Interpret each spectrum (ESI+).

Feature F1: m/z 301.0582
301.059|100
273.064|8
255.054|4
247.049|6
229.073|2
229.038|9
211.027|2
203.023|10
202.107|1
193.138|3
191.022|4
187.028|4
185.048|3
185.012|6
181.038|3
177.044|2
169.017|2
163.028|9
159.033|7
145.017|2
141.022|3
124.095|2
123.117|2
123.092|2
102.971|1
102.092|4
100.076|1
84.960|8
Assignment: Reads as metal adduct ion. RT = 2.4 min

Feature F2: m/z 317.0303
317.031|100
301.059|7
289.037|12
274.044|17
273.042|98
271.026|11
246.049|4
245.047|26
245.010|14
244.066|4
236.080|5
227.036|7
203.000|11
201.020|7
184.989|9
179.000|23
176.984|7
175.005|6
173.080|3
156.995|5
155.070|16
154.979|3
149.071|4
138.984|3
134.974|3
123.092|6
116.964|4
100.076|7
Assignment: Precursor loses CO to 289.037, CO2 to 273.042, CH2O2 to 271.026. Small ions: 100.076 C5H10NO+. No formula scored well. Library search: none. RT = 2.5 min

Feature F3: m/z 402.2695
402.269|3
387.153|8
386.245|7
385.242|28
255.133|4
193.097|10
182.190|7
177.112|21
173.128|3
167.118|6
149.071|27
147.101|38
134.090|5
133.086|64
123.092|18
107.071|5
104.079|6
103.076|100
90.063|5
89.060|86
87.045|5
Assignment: Likely COCCOCCOCCOCCOCCOCCOCCOCCO (C17H36O9, [M+NH4]+). RT = 2.5 min.
Candidates for C17H36O9 [M+NH4]+, with the chance of each: COCCOCCOCCOCCOCCOCCOCCOCCO: 76% | none of these: 24%
Fragment ions: 402.269 = precursor | 385.242 = C17H37O9+ (loss of NH3) | 182.190 = C12H24N+ | 177.112 = C8H17O4+ | 147.101 = C7H15O3+ from *CCOCCOCCOC | 107.071 = C4H11O3+ from *OCCOCCO | 103.076 = C5H11O2+ from *CCOCCOC | 89.060 = C4H9O2+ | 87.045 = C4H7O2+

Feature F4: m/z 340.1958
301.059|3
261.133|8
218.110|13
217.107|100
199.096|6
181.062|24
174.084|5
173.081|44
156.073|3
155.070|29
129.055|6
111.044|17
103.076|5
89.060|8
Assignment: Likely formula C14H26O8 ([M+NH4]+, ion C14H30NO8+). Much of the strong signal is not assigned to this ion. RT = 2.4 min

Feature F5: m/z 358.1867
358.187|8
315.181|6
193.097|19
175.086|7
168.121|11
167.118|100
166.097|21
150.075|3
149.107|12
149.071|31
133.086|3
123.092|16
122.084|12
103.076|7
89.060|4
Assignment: Likely formula C18H23N5O3 ([M+H]+, ion C18H24N5O3+). RT = 2.5 min.
Fragment ions: 358.187 = precursor | 315.181 = C17H23N4O2+ (loss of HNCO) | 193.097 = C10H13N2O2+ | 175.086 = C10H11N2O+ | 167.118 = C9H15N2O+ | 166.097 = C8H12N3O+ | 149.107 = C9H13N2+ | 149.071 = C8H9N2O+ | 123.092 = C7H11N2+ | 122.084 = C7H10N2+• | 103.076 = C5H11O2+

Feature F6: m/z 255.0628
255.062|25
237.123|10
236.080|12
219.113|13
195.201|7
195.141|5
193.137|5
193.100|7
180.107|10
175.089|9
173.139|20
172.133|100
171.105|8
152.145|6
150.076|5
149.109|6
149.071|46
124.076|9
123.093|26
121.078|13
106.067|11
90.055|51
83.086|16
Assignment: Ion formula probably C10H16KO5+. Another ion of the same compound would help confirm this. Much of the strong signal is not assigned to this ion. RT = 2.5 min

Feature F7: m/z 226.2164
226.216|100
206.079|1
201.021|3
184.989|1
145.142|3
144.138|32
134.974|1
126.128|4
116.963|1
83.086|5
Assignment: Likely formula C14H27NO ([M+H]+, ion C14H28NO+). RT = 2.5 min.
Candidates for C14H27NO [M+H]+, with the chance of each: 2-(dicyclohexylamino)ethanol, OCCN(C1CCCCC1)C1CCCCC1: 27% | N-cyclohexyloctanamide, CCCCCCCC(=O)NC1CCCCC1: 5% | none of these: 68%
Fragment ions: 226.216 = precursor | 144.138 = C8H18NO+ (loss of C6H10) | 126.128 = C8H16N+ | 83.086 = C6H11+

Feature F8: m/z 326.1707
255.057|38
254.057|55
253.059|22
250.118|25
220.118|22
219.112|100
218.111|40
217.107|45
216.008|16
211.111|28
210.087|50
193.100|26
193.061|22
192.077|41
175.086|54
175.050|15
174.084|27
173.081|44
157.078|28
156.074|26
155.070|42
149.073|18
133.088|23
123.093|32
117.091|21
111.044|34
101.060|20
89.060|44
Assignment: Ion formula probably C15H24N3O5+. The call may need more than this one scan. RT = 2.4 min.
Fragment ions: 250.118 = C12H16N3O3+ (loss of C3H8O2) | 219.112 = C12H15N2O2+ | 217.107 = C10H17O5+ | 211.111 = C13H13N3+• | 210.087 = C9H12N3O3+ | 193.061 = C9H9N2O3+ | 192.077 = C9H10N3O2+ | 175.050 = C9H7N2O2+ | 173.081 = C8H13O4+ | 117.091 = C6H13O2+ | 111.044 = C6H7O2+ | 101.060 = C5H9O2+ | 89.060 = C4H9O2+

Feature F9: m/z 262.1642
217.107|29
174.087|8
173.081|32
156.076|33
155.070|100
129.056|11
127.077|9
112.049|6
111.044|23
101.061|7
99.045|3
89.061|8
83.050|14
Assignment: Ion formula probably C12H24NO5+. A better scan would help confirm this. RT = 2.4 min

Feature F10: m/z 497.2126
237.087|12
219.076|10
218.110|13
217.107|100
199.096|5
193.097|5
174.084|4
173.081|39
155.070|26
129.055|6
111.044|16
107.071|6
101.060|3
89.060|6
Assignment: Likely magnesium adduct ion: MgC17H37N4O9S+. RT = 2.4 min

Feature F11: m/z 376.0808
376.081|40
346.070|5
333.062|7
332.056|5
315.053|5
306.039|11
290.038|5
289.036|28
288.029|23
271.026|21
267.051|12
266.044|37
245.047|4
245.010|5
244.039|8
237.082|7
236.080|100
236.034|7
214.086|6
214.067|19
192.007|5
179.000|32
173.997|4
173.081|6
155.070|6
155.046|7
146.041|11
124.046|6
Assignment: Candidate ion formulas, none certain: C13H18N3O8S+ 0.57. Top candidate: [M+H]+ of C13H17N3O8S. If C13H18N3O8S+: peaks explained: 346.070 C12H16N3O7S+, 332.056 C11H14N3O7S+, 306.039 C9H12N3O7S+, 288.029 C9H10N3O6S+, 266.044 C7H12N3O6S+, 244.039 C8H10N3O4S+, 236.034 C6H10N3O5S+, 214.067 C4H12N3O7+, 173.997 C4H4N3O3S+, 173.081 C8H13O4+, 155.046 C6H7N2O3+. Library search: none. RT = 2.4 min

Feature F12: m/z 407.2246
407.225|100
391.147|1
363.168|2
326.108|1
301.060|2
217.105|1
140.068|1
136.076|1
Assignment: Composition C17H36NaO9+; not identified further. Another ion of the same compound would help confirm this. RT = 2.5 min

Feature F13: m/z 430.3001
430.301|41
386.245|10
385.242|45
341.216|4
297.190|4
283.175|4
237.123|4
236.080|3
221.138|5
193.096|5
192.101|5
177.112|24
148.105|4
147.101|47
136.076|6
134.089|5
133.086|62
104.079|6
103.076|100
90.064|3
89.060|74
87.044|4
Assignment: Precursor loses C2H7N to 385.242. Small ions: 103.076 C5H11O2+, 89.060 C4H9O2+. Often a marker: 89.060 (polyethylene glycol unit); isomers are possible. No formula scored well. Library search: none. RT = 2.4 min

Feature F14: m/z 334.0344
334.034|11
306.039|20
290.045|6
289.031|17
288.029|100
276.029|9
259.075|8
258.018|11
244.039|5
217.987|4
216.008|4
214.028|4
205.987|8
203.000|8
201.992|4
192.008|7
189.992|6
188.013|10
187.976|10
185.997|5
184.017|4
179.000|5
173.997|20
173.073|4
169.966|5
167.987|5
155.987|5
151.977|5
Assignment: Likely iron adduct ion: FeC11H18O8+. RT = 2.4 min

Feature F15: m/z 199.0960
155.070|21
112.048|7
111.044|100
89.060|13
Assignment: Ion formula probably C10H15O4+. RT = 2.4 min.
Fragment ions: 111.044 = C6H7O2+ (loss of C4H8O2) | 89.060 = C4H9O2+

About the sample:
Organism or sample type: Homo sapiens
MS platform: Q Exactive
Preparation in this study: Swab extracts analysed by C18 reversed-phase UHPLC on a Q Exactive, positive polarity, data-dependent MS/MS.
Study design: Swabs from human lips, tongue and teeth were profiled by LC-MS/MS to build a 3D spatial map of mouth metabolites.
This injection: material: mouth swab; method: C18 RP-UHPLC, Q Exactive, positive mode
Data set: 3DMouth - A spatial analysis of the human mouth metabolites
